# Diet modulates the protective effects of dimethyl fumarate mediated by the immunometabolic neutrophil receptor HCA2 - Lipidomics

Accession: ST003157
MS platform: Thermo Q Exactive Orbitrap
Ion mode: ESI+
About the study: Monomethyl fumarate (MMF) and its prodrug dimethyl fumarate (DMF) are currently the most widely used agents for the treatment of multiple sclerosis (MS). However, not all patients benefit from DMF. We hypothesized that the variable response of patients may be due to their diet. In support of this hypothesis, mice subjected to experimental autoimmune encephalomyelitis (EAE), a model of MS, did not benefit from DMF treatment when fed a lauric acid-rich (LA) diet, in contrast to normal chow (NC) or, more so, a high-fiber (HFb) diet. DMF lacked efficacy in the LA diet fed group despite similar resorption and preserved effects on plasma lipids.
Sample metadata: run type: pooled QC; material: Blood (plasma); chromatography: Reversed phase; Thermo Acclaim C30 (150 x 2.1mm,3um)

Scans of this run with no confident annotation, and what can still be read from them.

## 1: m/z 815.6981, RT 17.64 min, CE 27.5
86.0967 33 | 91.9491 14 | 91.9546 16 | 184.0739 999 C5H15NO4P+
Assignment: C47H96N2O6P+; most likely C47H95N2O6P as [M+H]+. No structure assigned.

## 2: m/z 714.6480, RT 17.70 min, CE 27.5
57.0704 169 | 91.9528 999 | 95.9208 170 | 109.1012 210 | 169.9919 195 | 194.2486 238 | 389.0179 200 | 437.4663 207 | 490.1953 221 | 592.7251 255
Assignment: Fragments with one fitting formula: 109.1012 C8H13+, 57.0704 C4H9+.

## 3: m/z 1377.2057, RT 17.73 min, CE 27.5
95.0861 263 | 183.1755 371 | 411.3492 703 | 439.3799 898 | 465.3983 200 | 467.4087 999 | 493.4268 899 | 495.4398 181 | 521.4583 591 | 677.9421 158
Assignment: Fragments with one fitting formula: 95.0861 C7H11+.

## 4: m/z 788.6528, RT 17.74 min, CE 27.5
57.0340 65 C3H5O+ | 57.0704 162 C4H9+ | 71.0858 164 C5H11+ | 85.1014 143 C6H13+ | 86.0963 29 | 91.9502 187 | 184.0739 999 C5H15NO4P+ | 185.0781 48 | 200.1327 30 | 647.6349 51 C43H83O3+ (C2H8NO4P lost)
Assignment: Ion formula C45H91NO7P+; adduct and structure open. Class: Glycerophospholipids. A better scan would help confirm this. The spectrum may be mixed.

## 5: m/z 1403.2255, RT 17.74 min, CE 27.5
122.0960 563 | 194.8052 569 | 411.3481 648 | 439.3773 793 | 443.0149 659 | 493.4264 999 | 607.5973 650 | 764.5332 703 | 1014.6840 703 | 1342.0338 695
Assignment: Ion formula C86H164NO12+; adduct and structure open. This ion alone may not settle the call.

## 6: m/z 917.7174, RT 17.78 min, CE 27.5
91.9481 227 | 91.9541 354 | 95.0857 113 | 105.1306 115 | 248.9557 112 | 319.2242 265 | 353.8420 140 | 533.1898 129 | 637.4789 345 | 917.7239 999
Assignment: Ion formula C57H98NaO7+; adduct and structure open. A better scan would help confirm this.

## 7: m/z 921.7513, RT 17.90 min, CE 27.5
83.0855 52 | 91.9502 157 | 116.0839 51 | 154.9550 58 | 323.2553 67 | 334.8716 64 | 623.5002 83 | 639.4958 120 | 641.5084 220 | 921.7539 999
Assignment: Ion formula C57H102NaO7+; adduct and structure open. A better scan would help confirm this.

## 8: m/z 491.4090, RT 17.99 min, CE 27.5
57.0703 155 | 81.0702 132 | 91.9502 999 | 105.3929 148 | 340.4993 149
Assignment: Ion formula C31H55O4+; adduct and structure open. A better scan would help confirm this. Some main peaks are unassigned, so the spectrum may be mixed.

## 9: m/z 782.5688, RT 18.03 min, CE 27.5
91.9508 250 | 176.8550 60 | 184.0739 999 C5H15NO4P+ | 390.4430 67
Assignment: C44H81NO8P+; most likely C44H80NO8P as [M+H]+. No structure assigned. Class: Glycerophospholipids.

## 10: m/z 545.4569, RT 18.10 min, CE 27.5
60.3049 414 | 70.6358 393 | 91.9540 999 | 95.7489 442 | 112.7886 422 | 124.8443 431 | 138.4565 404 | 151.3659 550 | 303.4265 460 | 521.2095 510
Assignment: Ion formula probably C33H62NaO4+. This ion alone may not settle the call. Some main peaks are unassigned, so the spectrum may be mixed.

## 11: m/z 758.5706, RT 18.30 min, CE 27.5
86.0970 26 | 91.9535 48 | 173.0301 23 | 184.0740 999 C5H15NO4P+
Assignment: C42H81NO8P+; most likely C42H80NO8P as [M+H]+. No structure assigned. Class: Glycerophospholipids.

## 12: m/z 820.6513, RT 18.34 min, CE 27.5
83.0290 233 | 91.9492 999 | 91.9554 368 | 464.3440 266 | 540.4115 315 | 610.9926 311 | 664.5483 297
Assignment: Ion formula probably C47H92NNaO6P+. This ion alone may not settle the call. The spectrum may be mixed.

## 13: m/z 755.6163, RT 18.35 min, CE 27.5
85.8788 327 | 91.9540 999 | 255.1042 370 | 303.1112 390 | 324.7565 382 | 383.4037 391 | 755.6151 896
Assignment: Ion formula C46H84NaO6+; adduct and structure open. This ion alone may not settle the call. Some main peaks are unassigned, so the spectrum may be mixed.

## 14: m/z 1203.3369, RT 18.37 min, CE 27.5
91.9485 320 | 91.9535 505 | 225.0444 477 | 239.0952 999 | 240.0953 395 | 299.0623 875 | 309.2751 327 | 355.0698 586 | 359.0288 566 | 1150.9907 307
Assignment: Likely siloxane background ion. A better scan would help confirm this.

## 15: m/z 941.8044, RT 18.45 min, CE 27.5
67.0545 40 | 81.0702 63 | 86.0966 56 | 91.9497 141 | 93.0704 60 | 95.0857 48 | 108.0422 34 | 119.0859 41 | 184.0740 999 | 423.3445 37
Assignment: Fragments with one fitting formula: 93.0704 C7H9+, 86.0966 C5H12N+, 81.0702 C6H9+. The spectrum may be mixed.

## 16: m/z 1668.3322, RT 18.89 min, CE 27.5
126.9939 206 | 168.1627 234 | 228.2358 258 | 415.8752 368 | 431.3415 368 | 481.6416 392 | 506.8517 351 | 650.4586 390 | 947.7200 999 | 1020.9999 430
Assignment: Ion formula probably C106H180NaO12+. This ion alone may not settle the call. Some main peaks are unassigned, so the spectrum may be mixed.

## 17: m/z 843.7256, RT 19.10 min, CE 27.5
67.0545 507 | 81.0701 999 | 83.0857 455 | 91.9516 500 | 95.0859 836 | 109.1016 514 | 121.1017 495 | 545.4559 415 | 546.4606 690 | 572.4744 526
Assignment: Ion formula probably C53H96NO6+.

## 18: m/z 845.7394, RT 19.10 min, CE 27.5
71.0860 341 C5H11+ | 81.0704 356 C6H9+ | 91.9539 562 | 95.0859 450 C7H11+ | 351.2313 724 | 495.4408 961 C31H59O4+ | 517.4228 999 | 589.4257 694 | 617.4544 574 | 645.4879 602
Assignment: Ion formula probably C52H97N2O6+. This ion alone may not settle the call. The spectrum may be mixed.

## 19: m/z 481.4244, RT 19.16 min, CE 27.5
57.0705 873 C4H9+ | 71.0860 939 C5H11+ | 81.0705 214 C6H9+ | 85.1018 852 C6H13+ | 91.0591 254 | 91.9518 999 | 95.0861 691 C7H11+ | 109.1021 406 C8H13+ | 235.2001 218 | 481.4263 390 precursor
Assignment: Ion formula C30H57O4+; adduct and structure open. Class: Glycerolipids. Possibly formed in the source.

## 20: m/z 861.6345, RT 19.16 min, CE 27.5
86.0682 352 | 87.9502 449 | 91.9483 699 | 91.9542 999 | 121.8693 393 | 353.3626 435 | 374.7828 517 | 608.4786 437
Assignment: Ion formula probably C53H90KO6+. This ion alone may not settle the call. Some main peaks are unassigned, so the spectrum may be mixed.

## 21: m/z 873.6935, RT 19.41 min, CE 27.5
81.0702 105 C6H9+ | 91.9494 109 | 95.0861 69 C7H11+ | 569.4580 65 C37H61O4+ | 573.4934 80 C37H65O4+ | 593.4564 107 C39H61O4+ | 595.4694 140 C39H63O4+ | 597.4914 76 C39H65O4+ | 619.4677 166 | 873.6972 999 precursor
Assignment: Ion formula probably C57H93O6+.

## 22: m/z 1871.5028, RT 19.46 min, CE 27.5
131.0859 334 C10H11+ | 133.1013 342 C10H13+ | 203.1797 426 C15H23+ | 269.2281 262 C20H29+ | 337.2752 901 C21H37O3+ | 599.5066 458 | 623.5052 999 | 624.5069 389 | 647.5091 313 | 1834.8789 263
Assignment: Ion formula C122H200NO12+; adduct and structure open. Class: Glycerolipids. This ion alone may not settle the call.

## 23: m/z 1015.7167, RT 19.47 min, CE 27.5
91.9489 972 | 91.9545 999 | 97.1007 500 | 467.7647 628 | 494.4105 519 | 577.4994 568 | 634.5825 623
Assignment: Ion formula C65H100KO6+; adduct and structure open. This ion alone may not settle the call. Some main peaks are unassigned, so the spectrum may be mixed.

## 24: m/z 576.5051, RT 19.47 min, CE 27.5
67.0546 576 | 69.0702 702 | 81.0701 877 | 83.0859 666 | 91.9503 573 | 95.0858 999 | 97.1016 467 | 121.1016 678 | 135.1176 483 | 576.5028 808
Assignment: Ion formula probably C37H67O4+.

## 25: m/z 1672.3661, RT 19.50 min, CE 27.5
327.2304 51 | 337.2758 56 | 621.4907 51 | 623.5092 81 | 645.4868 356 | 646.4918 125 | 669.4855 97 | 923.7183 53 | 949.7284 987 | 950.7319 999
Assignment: Ion formula probably C106H184NaO12+. This ion alone may not settle the call. Some main peaks are unassigned, so the spectrum may be mixed.

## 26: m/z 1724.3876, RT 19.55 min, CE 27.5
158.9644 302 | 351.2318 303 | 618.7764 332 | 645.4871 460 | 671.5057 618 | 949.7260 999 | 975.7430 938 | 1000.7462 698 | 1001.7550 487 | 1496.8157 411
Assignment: Ion formula probably C110H188NaO12+. This ion alone may not settle the call. Some main peaks are unassigned, so the spectrum may be mixed.

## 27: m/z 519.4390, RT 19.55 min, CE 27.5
67.0545 325 C5H7+ | 69.0702 726 C5H9+ | 81.0702 999 C6H9+ | 83.0858 562 C6H11+ | 91.9525 686 | 95.0860 783 C7H11+ | 97.1015 582 C7H13+ | 109.1017 670 C8H13+ | 121.1015 867 C9H13+ | 519.4431 732 precursor
Assignment: C33H59O4+; most likely C33H60O5 as [M+H-H2O]+. No structure assigned. Class: Glycerolipids.

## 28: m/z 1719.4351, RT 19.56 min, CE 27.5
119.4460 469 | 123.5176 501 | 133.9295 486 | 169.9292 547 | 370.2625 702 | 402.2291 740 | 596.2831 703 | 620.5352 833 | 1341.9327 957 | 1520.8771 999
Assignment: Ion formula probably C110H192NO12+. This ion alone may not settle the call. Some main peaks are unassigned, so the spectrum may be mixed.

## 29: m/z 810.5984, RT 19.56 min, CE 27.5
60.0814 122 C3H10N+ | 88.0764 81 C4H10NO+ | 91.9538 242 | 101.0510 79 | 158.1202 91 | 184.0736 999 C5H15NO4P+ | 190.9408 80 | 240.1503 84 | 348.8016 102 | 719.2952 95
Assignment: C46H85NO8P+; most likely C46H84NO8P as [M+H]+. No structure assigned. Class: Glycerophospholipids.

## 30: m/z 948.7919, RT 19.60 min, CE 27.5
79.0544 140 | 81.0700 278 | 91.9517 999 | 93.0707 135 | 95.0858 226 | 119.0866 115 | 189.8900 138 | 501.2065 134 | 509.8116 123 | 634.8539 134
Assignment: Fragments with one fitting formula: 119.0866 C9H11+, 95.0858 C7H11+, 93.0707 C7H9+, 81.0700 C6H9+, 79.0544 C6H7+.

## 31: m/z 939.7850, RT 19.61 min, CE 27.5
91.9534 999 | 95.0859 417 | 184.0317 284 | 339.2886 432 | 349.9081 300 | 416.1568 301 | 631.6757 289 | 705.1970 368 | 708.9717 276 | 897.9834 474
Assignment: Fragments with one fitting formula: 95.0859 C7H11+.

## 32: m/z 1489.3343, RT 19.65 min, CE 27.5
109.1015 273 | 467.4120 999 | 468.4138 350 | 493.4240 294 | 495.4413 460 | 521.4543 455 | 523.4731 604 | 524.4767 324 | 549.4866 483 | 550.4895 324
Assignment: Fragments with one fitting formula: 109.1015 C8H13+.

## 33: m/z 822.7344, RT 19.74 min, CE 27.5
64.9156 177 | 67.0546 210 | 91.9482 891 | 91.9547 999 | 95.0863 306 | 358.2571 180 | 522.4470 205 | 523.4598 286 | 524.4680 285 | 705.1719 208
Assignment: Fragments with one fitting formula: 95.0863 C7H11+, 67.0546 C5H7+.

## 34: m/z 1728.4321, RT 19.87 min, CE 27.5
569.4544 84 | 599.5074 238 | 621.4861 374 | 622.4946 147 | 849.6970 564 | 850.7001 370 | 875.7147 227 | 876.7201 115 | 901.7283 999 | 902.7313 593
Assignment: Ion formula C110H192NaO12+; adduct and structure open. This ion alone may not settle the call. Some main peaks are unassigned, so the spectrum may be mixed.
